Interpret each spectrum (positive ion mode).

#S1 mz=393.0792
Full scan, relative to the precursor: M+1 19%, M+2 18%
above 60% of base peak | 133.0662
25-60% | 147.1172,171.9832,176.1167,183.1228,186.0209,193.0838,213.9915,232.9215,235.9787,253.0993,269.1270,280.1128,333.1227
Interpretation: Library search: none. No confident formula. Low-mass fragments fit 147.1172 C11H15+. RT 3.4 min. Collision energy 15.

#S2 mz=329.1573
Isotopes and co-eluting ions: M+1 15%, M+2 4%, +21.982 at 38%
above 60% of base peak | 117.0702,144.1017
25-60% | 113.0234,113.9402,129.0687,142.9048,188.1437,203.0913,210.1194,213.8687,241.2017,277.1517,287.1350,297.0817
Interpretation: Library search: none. No confident formula. Low-mass fragments fit 117.0702 C9H9+, 113.0234 C5H5O3+. RT 6.7 min. Collision energy 15.

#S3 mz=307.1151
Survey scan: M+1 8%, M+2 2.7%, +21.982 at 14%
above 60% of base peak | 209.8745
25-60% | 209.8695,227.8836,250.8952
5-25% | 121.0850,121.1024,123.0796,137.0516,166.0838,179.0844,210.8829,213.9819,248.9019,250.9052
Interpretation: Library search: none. No confident formula. Low-mass fragments fit 121.1024 C9H13+, 121.0850 C5H13O3+. RT 3.9 min. Collision energy 15.

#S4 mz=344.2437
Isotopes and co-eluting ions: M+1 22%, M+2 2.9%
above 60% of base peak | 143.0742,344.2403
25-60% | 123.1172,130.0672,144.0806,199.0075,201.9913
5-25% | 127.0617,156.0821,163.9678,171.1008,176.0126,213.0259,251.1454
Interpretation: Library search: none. No confident formula. Low-mass fragments fit 156.0821 C11H10N+, 123.1172 C9H15+. RT 3.8 min. Collision energy 15.

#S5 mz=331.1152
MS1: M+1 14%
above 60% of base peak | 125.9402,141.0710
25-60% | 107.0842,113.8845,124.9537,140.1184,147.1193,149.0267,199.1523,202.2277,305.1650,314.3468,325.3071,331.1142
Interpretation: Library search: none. No confident formula. Low-mass fragments fit 141.0710 C11H9+. RT 7.2 min. Collision energy 15.

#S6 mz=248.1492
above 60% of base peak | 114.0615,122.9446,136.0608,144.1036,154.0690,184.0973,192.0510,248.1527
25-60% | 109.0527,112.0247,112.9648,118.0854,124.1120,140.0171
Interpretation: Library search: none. No confident formula. Low-mass fragments fit 124.1120 C8H14N+, 118.0854 C5H12NO2+. RT 1.1 min. Collision energy 15.

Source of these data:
Instrument: Waters SYNAPT G2-S
